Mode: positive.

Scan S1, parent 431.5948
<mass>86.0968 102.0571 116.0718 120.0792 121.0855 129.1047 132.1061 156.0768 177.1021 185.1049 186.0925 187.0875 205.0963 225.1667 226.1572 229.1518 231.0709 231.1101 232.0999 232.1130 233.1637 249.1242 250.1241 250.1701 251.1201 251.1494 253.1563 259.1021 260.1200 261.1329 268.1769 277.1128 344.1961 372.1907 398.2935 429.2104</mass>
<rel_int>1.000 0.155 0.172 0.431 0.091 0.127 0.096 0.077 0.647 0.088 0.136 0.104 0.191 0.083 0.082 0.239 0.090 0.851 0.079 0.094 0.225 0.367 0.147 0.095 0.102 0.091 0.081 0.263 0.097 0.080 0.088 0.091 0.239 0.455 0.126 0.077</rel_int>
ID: Low-mass fragments fit 116.0718 C5H10NO2+, 86.0968 C5H12N+. It comes off at 222 s.

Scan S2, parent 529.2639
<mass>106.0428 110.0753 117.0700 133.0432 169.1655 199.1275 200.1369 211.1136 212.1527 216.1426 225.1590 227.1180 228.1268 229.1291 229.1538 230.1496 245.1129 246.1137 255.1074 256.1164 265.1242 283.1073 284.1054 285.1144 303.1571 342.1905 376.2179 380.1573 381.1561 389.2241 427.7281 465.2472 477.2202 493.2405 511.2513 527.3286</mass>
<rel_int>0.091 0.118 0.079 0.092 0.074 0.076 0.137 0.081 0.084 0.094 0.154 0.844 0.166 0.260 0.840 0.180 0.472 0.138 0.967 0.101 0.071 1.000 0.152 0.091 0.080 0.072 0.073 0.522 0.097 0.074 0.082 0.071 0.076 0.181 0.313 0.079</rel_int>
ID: Ion formula probably C27H37N4O7+. Another ion of the same compound would help confirm this. It comes off at 235 s.
Peak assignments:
- 117.0700 C9H9+
- 200.1369 C9H18N3O2+
- 211.1136 C15H15O+
- 225.1590 C12H21N2O2+
- 227.1180 C14H15N2O+
- 229.1291 C9H17N4O3+
- 229.1538 C11H21N2O3+
- 230.1496 C10H20N3O3+
- 245.1129 C10H17N2O5+
- 255.1074 C10H15N4O4+
- 265.1242 C18H17O2+
- 283.1073 C16H15N2O3+
- 342.1905 C17H28NO6+
- 465.2472 C26H33N4O4+ (loss of CH2O2 + H2O)
- 493.2405 C27H33N4O5+ (loss of 2 H2O)
- 511.2513 C27H35N4O6+ (loss of H2O)

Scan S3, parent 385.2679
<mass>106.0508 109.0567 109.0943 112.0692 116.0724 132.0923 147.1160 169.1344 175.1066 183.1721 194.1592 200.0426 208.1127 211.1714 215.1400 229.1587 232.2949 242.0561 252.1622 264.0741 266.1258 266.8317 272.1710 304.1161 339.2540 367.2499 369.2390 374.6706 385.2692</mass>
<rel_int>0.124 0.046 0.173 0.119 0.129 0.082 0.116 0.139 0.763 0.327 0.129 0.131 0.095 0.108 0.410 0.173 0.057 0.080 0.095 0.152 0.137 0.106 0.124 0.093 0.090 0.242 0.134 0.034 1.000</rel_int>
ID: Formula candidates: C20H37N2O5+, score 0.11. It comes off at 270 s.

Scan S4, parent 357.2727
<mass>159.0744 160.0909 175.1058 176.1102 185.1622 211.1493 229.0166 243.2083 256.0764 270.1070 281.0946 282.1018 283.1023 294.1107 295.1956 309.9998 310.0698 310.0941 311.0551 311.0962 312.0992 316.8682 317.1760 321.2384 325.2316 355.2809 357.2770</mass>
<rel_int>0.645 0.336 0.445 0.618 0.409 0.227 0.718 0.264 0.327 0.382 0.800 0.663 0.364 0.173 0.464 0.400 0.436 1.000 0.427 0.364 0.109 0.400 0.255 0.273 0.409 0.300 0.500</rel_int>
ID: Ion formula C19H37N2O4+; adduct and structure open. A better scan would help confirm this. Some main peaks are unassigned, so the spectrum may be mixed. It comes off at 310 s.

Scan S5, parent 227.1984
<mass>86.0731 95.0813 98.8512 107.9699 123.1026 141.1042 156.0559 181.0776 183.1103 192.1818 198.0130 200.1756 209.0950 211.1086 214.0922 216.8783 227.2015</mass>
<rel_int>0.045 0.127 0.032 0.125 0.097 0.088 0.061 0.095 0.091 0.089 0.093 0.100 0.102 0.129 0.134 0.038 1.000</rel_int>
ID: Ion formula probably C14H27O2+. A better scan would help confirm this. It comes off at 328 s.

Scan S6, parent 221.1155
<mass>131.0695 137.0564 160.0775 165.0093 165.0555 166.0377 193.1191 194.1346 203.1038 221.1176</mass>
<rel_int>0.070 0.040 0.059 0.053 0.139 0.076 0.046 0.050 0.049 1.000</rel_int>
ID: Ion formula C13H17O3+; adduct and structure open. A better scan would help confirm this. It comes off at 345 s.

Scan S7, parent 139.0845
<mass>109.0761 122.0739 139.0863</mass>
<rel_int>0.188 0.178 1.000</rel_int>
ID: Likely formula C7H10N2O ([M+H]+, ion C7H11N2O+). A better scan would help confirm this. It comes off at 360 s.
Peak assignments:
- 109.0761 C6H9N2+ (loss of CH2O)
- 139.0863 C7H11N2O+ (precursor)
Possible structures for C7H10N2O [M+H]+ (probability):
- 2-(1H-imidazol-2-yl)but-3-en-1-ol, C=CC(CO)c1ncc[nH]1: 0.26
- 3-(2-methyl-1H-imidazol-5-yl)prop-2-en-1-ol, Cc1ncc(C=CCO)[nH]1: 0.06
- [(2-methyl-3-pyridinyl)amino]methanol, Cc1ncccc1NCO: 0.04
- not listed: 0.64

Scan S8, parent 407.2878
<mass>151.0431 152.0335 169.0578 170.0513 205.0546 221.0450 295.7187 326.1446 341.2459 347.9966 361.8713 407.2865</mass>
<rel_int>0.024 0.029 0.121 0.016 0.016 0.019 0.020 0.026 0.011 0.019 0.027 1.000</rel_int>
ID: Tentatively Gln-C16:0, CCCCCCCCCCCCCCCC(=O)NC(CCC(N)=O)C(=O)O or a related isomer (C21H40N2O4, [M+Na]+). It comes off at 375 s.

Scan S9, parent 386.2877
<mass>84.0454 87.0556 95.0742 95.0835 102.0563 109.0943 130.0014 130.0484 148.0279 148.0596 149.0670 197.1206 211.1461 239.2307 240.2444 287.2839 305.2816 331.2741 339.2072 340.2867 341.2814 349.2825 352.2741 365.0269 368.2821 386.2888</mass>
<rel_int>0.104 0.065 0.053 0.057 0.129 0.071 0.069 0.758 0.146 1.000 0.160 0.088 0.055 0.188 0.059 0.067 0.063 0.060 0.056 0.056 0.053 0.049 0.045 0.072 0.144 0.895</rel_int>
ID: Likely N-Palmitoyl glutamic acid, CCCCCCCCCCCCCCCC(=O)NC(CCC(=O)O)C(=O)O or a close isomer (C21H39NO5, [M+H]+). It comes off at 389 s.
Peak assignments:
- 84.0454 C4H6NO+
- 95.0835 C7H11+
- 102.0563 C4H8NO2+
- 130.0484 C5H8NO3+
- 148.0596 C5H10NO4+
- 211.1461 C16H19+
- 340.2867 C20H38NO3+ (loss of CH2O2)
- 368.2821 C21H38NO4+ (loss of H2O)
- 386.2888 C21H40NO5+ (precursor)
Possible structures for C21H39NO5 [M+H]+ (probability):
- N-Palmitoyl glutamic acid, CCCCCCCCCCCCCCCC(=O)NC(CCC(=O)O)C(=O)O: 0.85
- not listed: 0.15

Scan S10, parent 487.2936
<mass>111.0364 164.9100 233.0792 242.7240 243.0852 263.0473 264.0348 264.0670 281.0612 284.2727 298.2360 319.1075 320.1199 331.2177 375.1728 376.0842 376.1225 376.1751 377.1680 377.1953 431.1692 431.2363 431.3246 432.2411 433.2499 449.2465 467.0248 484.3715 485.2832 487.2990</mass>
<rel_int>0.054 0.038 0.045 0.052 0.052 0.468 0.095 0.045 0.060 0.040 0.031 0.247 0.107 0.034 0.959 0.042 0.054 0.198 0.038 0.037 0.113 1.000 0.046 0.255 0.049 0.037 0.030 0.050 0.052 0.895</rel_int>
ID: Tentatively CC(C)(C)c1cc2c(c(C(C)(C)C)c1)OP(=O)(O)Oc1c(cc(C(C)(C)C)cc1C(C)(C)C)C2 (C29H43O4P, [M+H]+). Likely class: Organic phosphoric acids and derivatives. It comes off at 413 s.
Peak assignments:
- 319.1075 C17H20O4P+
- 375.1728 C21H28O4P+
- 431.2363 C25H36O4P+ (loss of C4H8)
- 433.2499 C25H38O4P+ (loss of C4H6)
- 487.2990 C29H44O4P+ (precursor)
Possible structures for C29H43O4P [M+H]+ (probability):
- CC(C)(C)c1cc2c(c(C(C)(C)C)c1)OP(=O)(O)Oc1c(cc(C(C)(C)C)cc1C(C)(C)C)C2: 0.54
- COP1(=O)Oc2c(cc(C(C)(C)C)cc2C(C)(C)C)-c2cc(C(C)(C)C)cc(C(C)(C)C)c2O1: 0.03
- CC(C)(C)c1cc(C(C)(C)C)c2cc1Cc1cc(c(C(C)(C)C)cc1C(C)(C)C)OP(=O)(O)O2: 0.03
- not listed: 0.40

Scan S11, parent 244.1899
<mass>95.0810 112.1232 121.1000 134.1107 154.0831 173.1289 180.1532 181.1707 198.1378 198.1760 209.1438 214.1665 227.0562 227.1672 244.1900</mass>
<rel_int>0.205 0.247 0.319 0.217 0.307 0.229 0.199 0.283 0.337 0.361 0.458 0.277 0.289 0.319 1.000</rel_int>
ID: Ion formula C13H26NO3+; adduct and structure open. A better scan would help confirm this. Some main peaks are unassigned, so the spectrum may be mixed. It comes off at 463 s.

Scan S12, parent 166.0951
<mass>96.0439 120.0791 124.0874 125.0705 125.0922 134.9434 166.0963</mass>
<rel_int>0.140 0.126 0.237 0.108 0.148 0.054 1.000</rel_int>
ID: Ion formula probably C8H12N3O+. A better scan would help confirm this. It comes off at 474 s.
Peak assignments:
- 96.0439 C5H6NO+ (loss of C3H6N2)
- 124.0874 C6H10N3+ (loss of C2H2O)
- 125.0705 C6H9N2O+ (loss of C2H3N)
- 166.0963 C8H12N3O+ (precursor)

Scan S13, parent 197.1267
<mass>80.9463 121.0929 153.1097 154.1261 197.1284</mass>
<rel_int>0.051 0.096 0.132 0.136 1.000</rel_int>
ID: Ion formula probably C10H17N2O2+. A better scan would help confirm this. It comes off at 531 s.

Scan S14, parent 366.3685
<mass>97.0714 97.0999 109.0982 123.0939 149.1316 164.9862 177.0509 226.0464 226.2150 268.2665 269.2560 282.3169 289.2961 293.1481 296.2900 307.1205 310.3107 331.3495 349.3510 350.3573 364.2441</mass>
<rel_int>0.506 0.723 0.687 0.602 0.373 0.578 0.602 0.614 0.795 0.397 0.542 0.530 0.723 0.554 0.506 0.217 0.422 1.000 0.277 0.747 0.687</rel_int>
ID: Ion formula probably C24H48NO+. A better scan would help confirm this. It comes off at 539 s.

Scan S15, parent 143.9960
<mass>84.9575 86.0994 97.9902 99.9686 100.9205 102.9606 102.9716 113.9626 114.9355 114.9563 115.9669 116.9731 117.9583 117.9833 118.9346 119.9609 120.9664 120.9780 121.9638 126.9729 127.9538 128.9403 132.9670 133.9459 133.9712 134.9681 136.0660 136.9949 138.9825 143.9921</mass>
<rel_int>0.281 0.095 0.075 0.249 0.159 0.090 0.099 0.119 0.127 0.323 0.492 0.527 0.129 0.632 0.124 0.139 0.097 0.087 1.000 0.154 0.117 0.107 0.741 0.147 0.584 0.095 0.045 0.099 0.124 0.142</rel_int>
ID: Reads as inorganic or metal-containing ion. A better scan would help confirm this. It comes off at 599 s.

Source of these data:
Sample origin: Staphylococcus epidermidis
Acquired on: maXis
Setting: healthy human skin isolate
Material: bacterial culture supernatant extract
Medium: Tryptic Soy Broth
Extract: methanol
Title: Staphylococcus healthy skin isolates
Accession: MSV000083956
